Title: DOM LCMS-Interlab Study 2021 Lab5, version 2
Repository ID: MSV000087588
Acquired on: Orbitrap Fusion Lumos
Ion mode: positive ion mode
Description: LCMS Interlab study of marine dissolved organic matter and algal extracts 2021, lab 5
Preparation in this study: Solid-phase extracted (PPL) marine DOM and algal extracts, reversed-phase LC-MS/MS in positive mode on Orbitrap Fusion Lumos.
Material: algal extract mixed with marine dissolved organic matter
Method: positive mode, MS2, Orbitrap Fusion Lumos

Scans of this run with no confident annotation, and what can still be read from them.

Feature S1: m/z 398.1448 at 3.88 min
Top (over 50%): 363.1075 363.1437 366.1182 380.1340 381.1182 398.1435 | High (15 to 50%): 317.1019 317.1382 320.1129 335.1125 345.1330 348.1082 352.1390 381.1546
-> Assigned ions: 381.1182 C18H21O9+, 380.1340 C18H22NO8+, 363.1075 C18H19O8+. Best ion formula, uncertain: C18H24NO9+. Estimated probability 0.89.

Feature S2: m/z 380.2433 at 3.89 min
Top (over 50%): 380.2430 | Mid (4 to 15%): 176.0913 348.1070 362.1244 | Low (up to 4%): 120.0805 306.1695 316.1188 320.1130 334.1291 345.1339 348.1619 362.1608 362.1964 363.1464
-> Best ion formula, uncertain: C21H34NO5+.

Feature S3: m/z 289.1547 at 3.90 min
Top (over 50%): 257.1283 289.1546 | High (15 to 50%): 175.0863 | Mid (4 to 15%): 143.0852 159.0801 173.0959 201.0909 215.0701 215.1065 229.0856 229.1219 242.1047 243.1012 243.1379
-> Main product ions: 257.1283 C15H17N2O2+, 229.0856 C14H13O3+, 201.0909 C13H13O2+, 175.0863 C10H11N2O+. Ion C16H21N2O3+, likely [M+H]+ of C16H20N2O3; structure open. Estimated probability 0.77.
Chance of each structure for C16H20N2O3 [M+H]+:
- COC(=O)c1ccc(C)cc1C1=NC(C)(C(C)C)C(=O)N1, p=0.06
- Imazamethabenz methyl (meta), COC(=O)c1cc(C)ccc1C1=NC(C)(C(C)C)C(=O)N1, p=0.04
- other, p=0.90

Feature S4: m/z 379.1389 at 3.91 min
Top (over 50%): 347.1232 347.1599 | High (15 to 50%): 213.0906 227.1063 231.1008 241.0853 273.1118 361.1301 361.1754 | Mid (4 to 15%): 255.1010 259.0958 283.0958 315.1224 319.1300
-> Losses from the precursor: CH2O2 + H2O to 315.1224.

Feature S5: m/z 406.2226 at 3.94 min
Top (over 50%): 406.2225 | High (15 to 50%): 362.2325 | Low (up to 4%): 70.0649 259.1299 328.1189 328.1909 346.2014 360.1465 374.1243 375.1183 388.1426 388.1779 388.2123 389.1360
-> Ion C22H32NO6+, likely [M+H]+ of C22H31NO6; structure open. Estimated probability 0.75.

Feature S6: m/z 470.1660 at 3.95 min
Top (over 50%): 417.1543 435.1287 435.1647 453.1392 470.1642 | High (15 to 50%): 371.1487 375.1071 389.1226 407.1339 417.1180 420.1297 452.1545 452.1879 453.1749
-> Best ion formula, uncertain: C21H28NO11+. Estimated probability 0.88.

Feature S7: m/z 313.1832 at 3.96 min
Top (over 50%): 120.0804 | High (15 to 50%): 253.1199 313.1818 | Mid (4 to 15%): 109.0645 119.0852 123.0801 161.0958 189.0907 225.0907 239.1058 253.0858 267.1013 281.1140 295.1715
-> Losses from the precursor: H2O to 295.1715. Small ions: 123.0801 C8H11O+, 119.0852 C9H11+, 109.0645 C7H9O+.

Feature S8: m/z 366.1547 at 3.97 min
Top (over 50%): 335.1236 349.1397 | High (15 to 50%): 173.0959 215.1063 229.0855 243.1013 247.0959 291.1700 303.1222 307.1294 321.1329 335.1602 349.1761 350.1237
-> Assigned ions: 350.1237 C17H20NO7+, 321.1329 C17H21O6+, 303.1222 C17H19O5+, 243.1013 C15H15O3+, 229.0855 C14H13O3+, 215.1063 C14H15O2+. The ion is C18H24NO7+. Estimated probability 1.00.

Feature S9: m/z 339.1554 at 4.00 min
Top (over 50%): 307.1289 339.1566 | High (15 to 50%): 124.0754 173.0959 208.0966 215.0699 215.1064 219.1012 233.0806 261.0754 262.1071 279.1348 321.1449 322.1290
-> Losses from the precursor: NH3 to 322.1290, H2O to 321.1449, CH4O to 307.1289. Small ions: 124.0754 C7H10NO+.

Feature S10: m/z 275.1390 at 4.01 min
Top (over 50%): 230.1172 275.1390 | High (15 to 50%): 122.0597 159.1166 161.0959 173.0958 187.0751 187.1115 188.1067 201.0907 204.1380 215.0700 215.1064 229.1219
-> Assigned ions: 230.1172 C14H16NO2+, 122.0597 C7H8NO+. Best ion formula, uncertain: C15H19N2O3+. Estimated probability 0.64.

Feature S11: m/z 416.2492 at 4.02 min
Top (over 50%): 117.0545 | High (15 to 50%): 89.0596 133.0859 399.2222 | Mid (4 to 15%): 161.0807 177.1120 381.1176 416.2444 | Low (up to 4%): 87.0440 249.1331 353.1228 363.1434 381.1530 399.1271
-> Fragment formulas: 133.0859 C6H13O3+, 117.0545 C5H9O3+, 89.0596 C4H9O2+. [M+NH4]+ of C17H34O10; a weak lead is COC(=O)COCCOCCOCCOCCOCCOCCOCCO or something close to it. Estimated probability 0.52.
Chance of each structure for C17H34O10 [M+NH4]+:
- COC(=O)COCCOCCOCCOCCOCCOCCOCCO, p=0.38
- other, p=0.62

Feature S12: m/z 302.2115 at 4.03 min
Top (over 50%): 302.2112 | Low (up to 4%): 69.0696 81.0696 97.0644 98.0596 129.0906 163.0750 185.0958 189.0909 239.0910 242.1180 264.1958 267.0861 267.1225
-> Small ions: 129.0906 C7H13O2+, 98.0596 C5H8NO+, 97.0644 C6H9O+, 81.0696 C6H9+, 69.0696 C5H9+.

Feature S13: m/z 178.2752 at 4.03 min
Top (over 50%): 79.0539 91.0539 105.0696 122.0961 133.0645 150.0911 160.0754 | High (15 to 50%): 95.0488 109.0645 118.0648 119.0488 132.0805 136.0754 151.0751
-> No annotation.

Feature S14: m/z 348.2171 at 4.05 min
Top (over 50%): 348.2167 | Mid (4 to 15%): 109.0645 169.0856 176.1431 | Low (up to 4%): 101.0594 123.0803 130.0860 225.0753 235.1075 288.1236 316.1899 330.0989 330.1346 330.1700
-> Best ion formula, uncertain: C20H30NO4+. Estimated probability 0.82.

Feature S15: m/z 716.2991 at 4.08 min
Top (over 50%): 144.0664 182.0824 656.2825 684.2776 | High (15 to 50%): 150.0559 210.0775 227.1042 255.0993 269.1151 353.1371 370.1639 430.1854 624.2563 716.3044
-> Best ion formula, uncertain: C30H46N5O15+.

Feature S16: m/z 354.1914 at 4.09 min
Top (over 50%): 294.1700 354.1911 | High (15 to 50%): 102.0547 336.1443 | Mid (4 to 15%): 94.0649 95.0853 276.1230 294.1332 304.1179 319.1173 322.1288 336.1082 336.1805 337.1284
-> Best ion formula, uncertain: C18H28NO6+. This spectrum alone may not be enough to confirm it. Estimated probability 0.66.

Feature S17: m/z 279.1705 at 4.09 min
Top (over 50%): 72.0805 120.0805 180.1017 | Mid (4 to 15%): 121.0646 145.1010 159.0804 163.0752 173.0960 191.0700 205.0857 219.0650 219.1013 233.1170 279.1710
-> Main product ions: 219.1013 C13H15O3+, 180.1017 C10H14NO2+, 173.0960 C12H13O+, 163.0752 C10H11O2+, 120.0805 C8H10N+, 72.0805 C4H10N+. [M+H]+ of C15H22N2O3; a weak lead is COC(=O)C(Cc1ccccc1)NC(=O)C(N)C(C)C or something close to it. Estimated probability 0.55.
Chance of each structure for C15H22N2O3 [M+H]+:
- COC(=O)C(Cc1ccccc1)NC(=O)C(N)C(C)C, p=0.55
- methyl 2-(2-aminopentanoylamino)-3-phenylpropanoate, CCCC(N)C(=O)NC(Cc1ccccc1)C(=O)OC, p=0.08
- other, p=0.37

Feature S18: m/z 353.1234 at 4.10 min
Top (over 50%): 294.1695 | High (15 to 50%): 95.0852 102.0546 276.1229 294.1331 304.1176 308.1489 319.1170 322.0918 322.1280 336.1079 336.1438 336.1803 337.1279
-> Reads as metal adduct ion. Estimated probability 0.54.

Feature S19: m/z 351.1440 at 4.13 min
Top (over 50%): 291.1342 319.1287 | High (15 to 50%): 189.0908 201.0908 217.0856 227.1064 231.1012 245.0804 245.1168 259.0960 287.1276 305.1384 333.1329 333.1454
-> Ion C18H23O7+, likely [M+H]+ of C18H22O7; structure open. Estimated probability 0.89.

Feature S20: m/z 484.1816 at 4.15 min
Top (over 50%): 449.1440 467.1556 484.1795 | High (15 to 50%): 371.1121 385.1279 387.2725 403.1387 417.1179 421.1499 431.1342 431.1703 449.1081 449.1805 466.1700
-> Peaks explained: 449.1440 C22H25O10+, 417.1179 C21H21O9+, 403.1387 C21H23O8+, 385.1279 C21H21O7+. The ion is C22H30NO11+.

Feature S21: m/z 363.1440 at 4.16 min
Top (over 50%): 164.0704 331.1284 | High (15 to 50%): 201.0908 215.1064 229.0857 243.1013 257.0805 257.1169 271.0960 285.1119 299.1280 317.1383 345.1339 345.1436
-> Ion C19H23O7+, likely [M+H]+ of C19H22O7; structure open. Estimated probability 0.96.

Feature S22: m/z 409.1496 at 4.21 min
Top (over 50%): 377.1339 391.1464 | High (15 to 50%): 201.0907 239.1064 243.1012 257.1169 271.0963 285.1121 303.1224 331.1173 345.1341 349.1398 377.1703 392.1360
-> Peaks explained: 271.0963 C16H15O4+, 243.1012 C15H15O3+, 201.0907 C13H13O2+. Best ion formula, uncertain: C20H25O9+. Estimated probability 0.85.
Chance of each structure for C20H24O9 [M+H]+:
- Eurycomanone, C=C1C(O)C2(O)OCC34C(CC5C(C)=CC(=O)C(O)C5(C)C23)OC(=O)C(O)C14O, p=0.24
- other, p=0.76

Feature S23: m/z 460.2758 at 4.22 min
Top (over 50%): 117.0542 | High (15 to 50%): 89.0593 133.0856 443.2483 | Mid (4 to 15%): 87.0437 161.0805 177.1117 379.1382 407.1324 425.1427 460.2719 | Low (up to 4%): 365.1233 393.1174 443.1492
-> Fragment formulas: 117.0542 C5H9O3+, 89.0593 C4H9O2+. [M+NH4]+ of C19H38O11, probably COC(=O)COCCOCCOCCOCCOCCOCCOCCOCCO. Estimated probability 0.71.
Chance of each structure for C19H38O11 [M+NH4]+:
- COC(=O)COCCOCCOCCOCCOCCOCCOCCOCCO, p=0.71
- O=C(O)CCOCCOCCOCCOCCOCCOCCOCCOCCO, p=0.05
- other, p=0.24

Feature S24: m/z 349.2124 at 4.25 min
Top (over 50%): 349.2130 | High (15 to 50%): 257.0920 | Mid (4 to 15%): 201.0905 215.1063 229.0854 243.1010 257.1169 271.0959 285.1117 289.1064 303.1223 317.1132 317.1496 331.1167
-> Best ion formula, uncertain: C19H29N2O4+. This spectrum alone may not be enough to confirm it.

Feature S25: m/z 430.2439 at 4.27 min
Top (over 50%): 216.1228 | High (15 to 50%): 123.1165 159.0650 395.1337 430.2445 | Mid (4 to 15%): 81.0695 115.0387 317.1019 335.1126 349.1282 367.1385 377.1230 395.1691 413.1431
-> Peaks explained: 216.1228 C10H18NO4+, 159.0650 C7H11O4+, 123.1165 C9H15+, 115.0387 C5H7O3+. [M+H]+ of C21H35NO8; a weak lead is COC(=O)CCC(=O)OCCN1C(C)(C)CC(OC(=O)CCC(=O)OC)CC1(C)C or something close to it. Class: Carboxylic acids and derivatives. Estimated probability 0.52.
Chance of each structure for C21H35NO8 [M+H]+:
- COC(=O)CCC(=O)OCCN1C(C)(C)CC(OC(=O)CCC(=O)OC)CC1(C)C, p=0.27
- CC1(C)CC(OC(=O)CCCC(=O)O)CC(C)(C)N1CCOC(=O)CCCC(=O)O (in silico), p=0.03
- other, p=0.70

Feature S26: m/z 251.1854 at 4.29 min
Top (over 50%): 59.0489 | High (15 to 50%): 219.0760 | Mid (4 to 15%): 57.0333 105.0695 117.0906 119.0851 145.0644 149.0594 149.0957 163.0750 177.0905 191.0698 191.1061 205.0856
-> [M+H]+ of C12H26O5; a weak lead is Tetrapropylene glycol, CC(O)COC(C)COC(C)COC(C)CO or something close to it. Estimated probability 0.50.
Chance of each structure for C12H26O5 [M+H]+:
- Tetrapropylene glycol, CC(O)COC(C)COC(C)COC(C)CO, p=0.16
- other, p=0.84

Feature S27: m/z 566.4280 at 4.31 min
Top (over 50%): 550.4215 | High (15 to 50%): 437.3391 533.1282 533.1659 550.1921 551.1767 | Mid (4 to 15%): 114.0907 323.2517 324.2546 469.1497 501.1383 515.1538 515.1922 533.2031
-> Best ion formula, uncertain: C30H56N5O5+. A better scan would help confirm this. Much of the strong signal is not assigned to this ion.

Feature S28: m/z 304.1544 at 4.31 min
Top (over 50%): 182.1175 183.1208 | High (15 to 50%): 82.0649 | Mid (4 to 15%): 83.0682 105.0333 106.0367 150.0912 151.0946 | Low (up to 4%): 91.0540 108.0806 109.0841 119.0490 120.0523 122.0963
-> [M+H]+ of C17H21NO4; best candidate, uncertain: Cocaine, COC(=O)C1C(OC(=O)c2ccccc2)CC2CCC1N2C. Much of the strong signal is not assigned to this ion.

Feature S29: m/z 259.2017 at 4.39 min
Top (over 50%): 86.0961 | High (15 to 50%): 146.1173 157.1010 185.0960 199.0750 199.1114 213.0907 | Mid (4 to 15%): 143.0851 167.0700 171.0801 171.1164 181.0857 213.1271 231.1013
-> [M+H]+ of C13H26N2O3; a weak lead is Leu-leu-ome, COC(=O)C(CC(C)C)NC(=O)C(N)CC(C)C or something close to it.
